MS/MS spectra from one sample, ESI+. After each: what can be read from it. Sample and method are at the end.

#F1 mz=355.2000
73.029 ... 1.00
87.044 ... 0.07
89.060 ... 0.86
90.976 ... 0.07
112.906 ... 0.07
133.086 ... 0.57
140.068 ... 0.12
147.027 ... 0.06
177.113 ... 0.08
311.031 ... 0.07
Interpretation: By mass alone: 89.060 C4H9O2+, 87.044 C4H7O2+, 73.029 C3H5O2+. Commonly read as 89.060 (polyethylene glycol unit), though other structures fit. Retention 540 s.

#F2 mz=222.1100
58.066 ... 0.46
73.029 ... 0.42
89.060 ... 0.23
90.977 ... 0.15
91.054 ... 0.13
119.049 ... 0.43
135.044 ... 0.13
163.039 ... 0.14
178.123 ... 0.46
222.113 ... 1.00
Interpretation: Fragment formulas: 178.123 C11H16NO+, 119.049 C8H7O+, 73.029 C3H5O2+, 58.066 C3H8N+. C12H16NO3+; most likely C12H15NO3 as [M+H]+. No structure assigned. Retention 538 s.

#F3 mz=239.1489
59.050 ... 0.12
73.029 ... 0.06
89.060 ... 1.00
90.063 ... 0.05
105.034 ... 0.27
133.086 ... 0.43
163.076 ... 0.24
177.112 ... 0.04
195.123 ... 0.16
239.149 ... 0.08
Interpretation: Assigned ions: 195.123 C8H19O5+, 177.112 C8H17O4+, 105.034 C7H5O+, 89.060 C4H9O2+, 73.029 C3H5O2+, 59.050 C3H7O+. [M+H]+ of C10H22O6; probably pentaethylene glycol, OCCOCCOCCOCCOCCO or a near isomer. Likely class: Organooxygen compounds. Retention 531 s.
Possible structures for C10H22O6 [M+H]+ (probability): 33% pentaethylene glycol, OCCOCCOCCOCCOCCO; 67% something else

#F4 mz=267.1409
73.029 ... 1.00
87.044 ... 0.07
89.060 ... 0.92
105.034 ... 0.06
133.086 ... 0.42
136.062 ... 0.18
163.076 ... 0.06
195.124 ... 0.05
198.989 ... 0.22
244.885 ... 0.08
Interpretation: By mass alone: 89.060 C4H9O2+, 87.044 C4H7O2+, 73.029 C3H5O2+. Commonly read as 89.060 (polyethylene glycol unit), though other structures fit. Retention 529 s.

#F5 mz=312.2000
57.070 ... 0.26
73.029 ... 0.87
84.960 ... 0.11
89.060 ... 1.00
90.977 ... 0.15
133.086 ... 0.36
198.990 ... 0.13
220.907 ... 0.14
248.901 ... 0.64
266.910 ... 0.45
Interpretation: C13H30NO7+; most likely C13H26O7 as [M+NH4]+. No structure assigned. Retention 532 s.
Possible structures for C13H26O7 [M+NH4]+ (probability): 17% O=CCCOCCOCCOCCOCCOCCO (in silico); 6% OCCOCCOCCOCCOCCOCC1CO1; 77% something else

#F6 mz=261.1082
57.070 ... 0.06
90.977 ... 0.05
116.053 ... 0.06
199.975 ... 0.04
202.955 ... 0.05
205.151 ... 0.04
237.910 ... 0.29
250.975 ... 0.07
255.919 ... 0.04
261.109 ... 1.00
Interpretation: Reads as inorganic or metal-containing ion. This scan alone may not settle the call. Retention 532 s.

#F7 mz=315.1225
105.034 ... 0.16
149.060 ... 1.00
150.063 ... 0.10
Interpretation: [M+H]+ of C18H18O5, probably Diethylene glycol dibenzoate, O=C(OCCOCCOC(=O)c1ccccc1)c1ccccc1. Retention 534 s.
Possible structures for C18H18O5 [M+H]+ (probability): 84% Diethylene glycol dibenzoate, O=C(OCCOCCOC(=O)c1ccccc1)c1ccccc1; 16% something else

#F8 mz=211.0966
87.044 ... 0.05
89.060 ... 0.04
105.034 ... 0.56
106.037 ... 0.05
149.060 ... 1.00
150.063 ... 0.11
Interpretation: [M+H]+ of C11H14O4; a weak lead is 2-(2-Hydroxyethoxy)ethyl benzoate, O=C(OCCOCCO)c1ccccc1 or something close to it. Likely class: Benzene and substituted derivatives. Retention 532 s.
Possible structures for C11H14O4 [M+H]+ (probability): 45% 2-(2-Hydroxyethoxy)ethyl benzoate, O=C(OCCOCCO)c1ccccc1; 55% something else

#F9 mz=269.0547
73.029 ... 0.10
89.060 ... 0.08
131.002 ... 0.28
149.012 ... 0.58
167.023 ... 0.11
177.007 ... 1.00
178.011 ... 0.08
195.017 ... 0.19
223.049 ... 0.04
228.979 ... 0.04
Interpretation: Reads as metal adduct ion. Retention 535 s.

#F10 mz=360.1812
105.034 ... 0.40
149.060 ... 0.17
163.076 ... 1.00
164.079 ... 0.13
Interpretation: Main product ions: 163.076 C10H11O2+, 105.034 C7H5O+. [M+NH4]+ of C20H22O5; best candidate, uncertain: Di(propylene glycol) dibenzoate, CC(COCC(C)OC(=O)c1ccccc1)OC(=O)c1ccccc1. Likely class: Benzene and substituted derivatives. Retention 533 s.
Possible structures for C20H22O5 [M+NH4]+ (probability): 62% Di(propylene glycol) dibenzoate, CC(COCC(C)OC(=O)c1ccccc1)OC(=O)c1ccccc1; 14% 2-(2-benzoyloxypropoxy)propyl benzoate, CC(COC(=O)c1ccccc1)OCC(C)OC(=O)c1ccccc1; 6% 2-(1-benzoyloxypropan-2-yloxy)propyl benzoate, CC(COC(=O)c1ccccc1)OC(C)COC(=O)c1ccccc1; 4% 3-(3-benzoyloxypropoxy)propyl benzoate, O=C(OCCCOCCCOC(=O)c1ccccc1)c1ccccc1; 14% something else

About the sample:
Sample origin: Homo sapiens
Instrument: Q Exactive
Study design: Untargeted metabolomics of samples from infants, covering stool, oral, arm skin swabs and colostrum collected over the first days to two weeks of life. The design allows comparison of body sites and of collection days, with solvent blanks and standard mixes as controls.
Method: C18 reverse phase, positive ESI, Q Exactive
Material: feces
Time: day 4
Extract: ethanol-water (9:1)
